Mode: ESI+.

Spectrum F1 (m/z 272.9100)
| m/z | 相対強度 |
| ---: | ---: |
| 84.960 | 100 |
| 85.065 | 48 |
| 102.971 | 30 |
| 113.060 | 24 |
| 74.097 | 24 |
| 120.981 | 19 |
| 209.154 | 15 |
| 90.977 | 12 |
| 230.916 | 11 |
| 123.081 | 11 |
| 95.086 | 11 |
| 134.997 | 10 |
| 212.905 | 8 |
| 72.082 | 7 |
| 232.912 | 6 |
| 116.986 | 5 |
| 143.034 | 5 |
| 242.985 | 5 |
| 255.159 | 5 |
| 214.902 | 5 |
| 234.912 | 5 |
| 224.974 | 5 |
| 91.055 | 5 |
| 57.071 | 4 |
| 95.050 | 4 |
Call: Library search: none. Formula: undetermined. By mass alone: 72.082 C4H10N+. RT = 1.9 min

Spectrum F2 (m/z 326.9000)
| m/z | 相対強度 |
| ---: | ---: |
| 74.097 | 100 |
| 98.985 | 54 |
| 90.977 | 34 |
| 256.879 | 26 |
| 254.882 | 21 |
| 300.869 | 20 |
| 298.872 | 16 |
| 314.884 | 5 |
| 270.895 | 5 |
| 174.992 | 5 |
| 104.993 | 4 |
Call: Reads as inorganic or metal-containing ion. RT = 2.0 min

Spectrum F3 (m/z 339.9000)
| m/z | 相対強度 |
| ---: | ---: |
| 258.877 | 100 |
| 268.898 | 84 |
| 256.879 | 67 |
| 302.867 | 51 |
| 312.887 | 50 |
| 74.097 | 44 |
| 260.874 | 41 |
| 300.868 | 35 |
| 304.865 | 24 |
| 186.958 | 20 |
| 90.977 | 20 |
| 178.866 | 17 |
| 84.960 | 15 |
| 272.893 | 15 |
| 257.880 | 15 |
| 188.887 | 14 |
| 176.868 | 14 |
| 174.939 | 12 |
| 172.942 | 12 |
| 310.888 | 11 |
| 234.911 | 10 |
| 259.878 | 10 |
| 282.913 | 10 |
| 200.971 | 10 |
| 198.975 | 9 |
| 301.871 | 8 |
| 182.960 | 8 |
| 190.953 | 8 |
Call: Reads as inorganic or metal-containing ion. RT = 1.9 min

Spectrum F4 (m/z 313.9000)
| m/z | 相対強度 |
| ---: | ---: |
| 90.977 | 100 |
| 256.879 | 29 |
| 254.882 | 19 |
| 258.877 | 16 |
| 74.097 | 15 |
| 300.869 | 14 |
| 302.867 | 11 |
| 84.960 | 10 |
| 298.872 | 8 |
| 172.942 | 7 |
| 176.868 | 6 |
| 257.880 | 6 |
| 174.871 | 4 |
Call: Reads as inorganic or metal-containing ion. RT = 1.9 min

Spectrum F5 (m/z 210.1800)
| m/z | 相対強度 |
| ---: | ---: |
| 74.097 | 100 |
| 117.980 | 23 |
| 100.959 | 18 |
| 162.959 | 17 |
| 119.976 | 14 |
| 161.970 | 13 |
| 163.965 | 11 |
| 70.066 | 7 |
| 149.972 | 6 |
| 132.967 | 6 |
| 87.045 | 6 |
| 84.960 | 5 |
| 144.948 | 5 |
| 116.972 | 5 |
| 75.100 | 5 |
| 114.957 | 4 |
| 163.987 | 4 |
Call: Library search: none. Formula: undetermined. By mass alone: 74.097 C4H12N+. RT = 2.0 min

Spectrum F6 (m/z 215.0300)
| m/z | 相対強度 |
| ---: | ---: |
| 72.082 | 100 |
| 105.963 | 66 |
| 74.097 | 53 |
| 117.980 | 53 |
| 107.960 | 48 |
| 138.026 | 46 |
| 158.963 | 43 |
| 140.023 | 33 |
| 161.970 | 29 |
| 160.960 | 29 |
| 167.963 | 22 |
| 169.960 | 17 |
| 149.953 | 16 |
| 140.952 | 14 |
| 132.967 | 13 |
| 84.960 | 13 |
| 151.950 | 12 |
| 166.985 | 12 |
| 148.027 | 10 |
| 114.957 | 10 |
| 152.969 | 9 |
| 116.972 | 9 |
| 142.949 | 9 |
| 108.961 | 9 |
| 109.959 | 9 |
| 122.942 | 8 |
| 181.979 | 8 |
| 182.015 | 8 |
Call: Reads as inorganic or metal-containing ion. RT = 1.9 min

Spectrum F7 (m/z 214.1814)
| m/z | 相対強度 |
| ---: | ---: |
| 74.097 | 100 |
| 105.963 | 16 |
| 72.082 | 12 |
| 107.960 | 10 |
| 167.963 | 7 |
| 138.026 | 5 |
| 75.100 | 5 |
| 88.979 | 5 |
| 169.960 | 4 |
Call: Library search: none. Ranked ion formulas (unconfirmed): C12H24NO2+ 0.13. By mass alone: 74.097 C4H12N+, 72.082 C4H10N+. RT = 2.0 min

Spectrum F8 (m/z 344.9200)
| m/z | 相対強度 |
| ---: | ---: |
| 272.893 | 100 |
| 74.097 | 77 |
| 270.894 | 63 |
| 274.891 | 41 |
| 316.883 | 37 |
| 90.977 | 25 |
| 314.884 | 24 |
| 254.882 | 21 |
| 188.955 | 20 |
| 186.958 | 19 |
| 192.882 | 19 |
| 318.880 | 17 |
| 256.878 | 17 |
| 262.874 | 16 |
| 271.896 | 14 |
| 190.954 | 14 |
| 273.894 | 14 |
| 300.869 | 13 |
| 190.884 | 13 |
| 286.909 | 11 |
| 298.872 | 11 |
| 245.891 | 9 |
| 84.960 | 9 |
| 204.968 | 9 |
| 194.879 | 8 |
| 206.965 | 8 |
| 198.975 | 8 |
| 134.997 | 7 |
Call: Reads as inorganic or metal-containing ion. RT = 1.9 min

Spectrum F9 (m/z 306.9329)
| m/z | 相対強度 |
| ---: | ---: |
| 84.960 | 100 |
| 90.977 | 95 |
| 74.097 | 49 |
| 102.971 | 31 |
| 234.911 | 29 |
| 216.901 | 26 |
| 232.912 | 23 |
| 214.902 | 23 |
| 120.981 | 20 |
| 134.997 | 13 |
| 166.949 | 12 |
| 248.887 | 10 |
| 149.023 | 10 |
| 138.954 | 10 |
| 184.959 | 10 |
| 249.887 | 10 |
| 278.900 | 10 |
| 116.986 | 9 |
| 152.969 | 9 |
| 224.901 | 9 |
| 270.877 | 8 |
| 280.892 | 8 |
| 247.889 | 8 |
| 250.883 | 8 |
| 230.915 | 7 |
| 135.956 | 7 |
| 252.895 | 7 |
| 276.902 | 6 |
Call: Reads as inorganic or metal-containing ion. RT = 1.9 min

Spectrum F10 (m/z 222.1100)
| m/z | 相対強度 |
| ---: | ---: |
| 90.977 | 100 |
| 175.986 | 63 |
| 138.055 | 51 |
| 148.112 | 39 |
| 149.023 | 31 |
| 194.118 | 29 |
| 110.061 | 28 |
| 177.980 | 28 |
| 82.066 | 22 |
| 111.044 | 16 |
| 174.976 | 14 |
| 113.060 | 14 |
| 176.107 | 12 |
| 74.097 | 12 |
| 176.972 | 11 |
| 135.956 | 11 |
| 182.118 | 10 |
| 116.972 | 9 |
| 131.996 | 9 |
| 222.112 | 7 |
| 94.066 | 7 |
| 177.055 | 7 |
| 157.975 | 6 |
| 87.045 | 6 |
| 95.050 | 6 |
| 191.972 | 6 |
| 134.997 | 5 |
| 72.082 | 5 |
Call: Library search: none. Formula: undetermined. By mass alone: 110.061 C6H8NO+, 95.050 C6H7O+, 94.066 C6H8N+, 87.045 C4H7O2+, 82.066 C5H8N+, 74.097 C4H12N+, 72.082 C4H10N+. RT = 2.1 min

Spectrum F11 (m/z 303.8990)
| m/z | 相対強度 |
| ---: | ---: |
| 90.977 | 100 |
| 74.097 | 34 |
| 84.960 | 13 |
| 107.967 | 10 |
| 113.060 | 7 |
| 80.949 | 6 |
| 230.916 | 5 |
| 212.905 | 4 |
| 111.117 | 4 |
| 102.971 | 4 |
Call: Reads as inorganic or metal-containing ion. RT = 2.0 min

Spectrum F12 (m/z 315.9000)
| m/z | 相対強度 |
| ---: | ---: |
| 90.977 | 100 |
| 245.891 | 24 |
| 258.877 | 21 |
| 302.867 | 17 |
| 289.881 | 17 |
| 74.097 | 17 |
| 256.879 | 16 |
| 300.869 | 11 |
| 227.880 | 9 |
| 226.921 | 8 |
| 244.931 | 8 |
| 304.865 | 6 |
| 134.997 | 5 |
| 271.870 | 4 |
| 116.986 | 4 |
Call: Reads as inorganic or metal-containing ion. RT = 1.9 min

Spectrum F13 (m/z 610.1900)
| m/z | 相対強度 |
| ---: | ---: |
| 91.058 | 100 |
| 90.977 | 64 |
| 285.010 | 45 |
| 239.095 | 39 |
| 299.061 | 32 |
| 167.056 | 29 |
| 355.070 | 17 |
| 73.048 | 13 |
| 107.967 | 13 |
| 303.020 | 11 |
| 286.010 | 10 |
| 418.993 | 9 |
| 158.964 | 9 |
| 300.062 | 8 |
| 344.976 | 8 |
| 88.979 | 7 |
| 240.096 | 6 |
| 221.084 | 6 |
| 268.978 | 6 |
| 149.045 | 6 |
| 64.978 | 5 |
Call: Reads as siloxane background ion. RT = 2.0 min

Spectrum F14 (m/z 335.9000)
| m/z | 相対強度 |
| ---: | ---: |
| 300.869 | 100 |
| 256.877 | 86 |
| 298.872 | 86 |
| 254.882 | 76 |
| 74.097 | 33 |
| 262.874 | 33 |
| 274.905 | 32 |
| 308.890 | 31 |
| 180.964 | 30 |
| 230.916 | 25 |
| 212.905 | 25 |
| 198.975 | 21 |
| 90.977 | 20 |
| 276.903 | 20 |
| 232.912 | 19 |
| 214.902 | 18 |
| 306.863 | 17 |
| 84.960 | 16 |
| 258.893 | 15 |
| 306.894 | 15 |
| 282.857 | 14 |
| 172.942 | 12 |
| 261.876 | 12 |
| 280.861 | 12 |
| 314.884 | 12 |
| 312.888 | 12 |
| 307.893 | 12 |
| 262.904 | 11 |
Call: Reads as inorganic or metal-containing ion. RT = 1.9 min

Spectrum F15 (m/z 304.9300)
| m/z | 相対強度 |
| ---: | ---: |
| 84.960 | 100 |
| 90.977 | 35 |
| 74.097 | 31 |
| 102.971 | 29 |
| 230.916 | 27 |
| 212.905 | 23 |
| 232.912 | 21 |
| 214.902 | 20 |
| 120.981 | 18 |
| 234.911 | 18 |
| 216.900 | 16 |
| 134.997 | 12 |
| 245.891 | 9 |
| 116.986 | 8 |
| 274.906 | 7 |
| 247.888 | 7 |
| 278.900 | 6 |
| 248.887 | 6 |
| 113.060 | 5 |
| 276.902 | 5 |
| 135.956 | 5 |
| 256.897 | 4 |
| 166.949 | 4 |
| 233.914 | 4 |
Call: Reads as inorganic or metal-containing ion. RT = 1.9 min

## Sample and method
Source: Theonella swinhoei
MS platform: Q Exactive
Study design: Extracts of whole Theonella swinhoei (yellow chemotype) sponge were compared with two Entotheonella-enriched cell fractions obtained by differential centrifugation. The aim is to link the sponge's polyketides and modified peptides to the Entotheonella symbiont.
This injection: strain: yellow chemotype
Title: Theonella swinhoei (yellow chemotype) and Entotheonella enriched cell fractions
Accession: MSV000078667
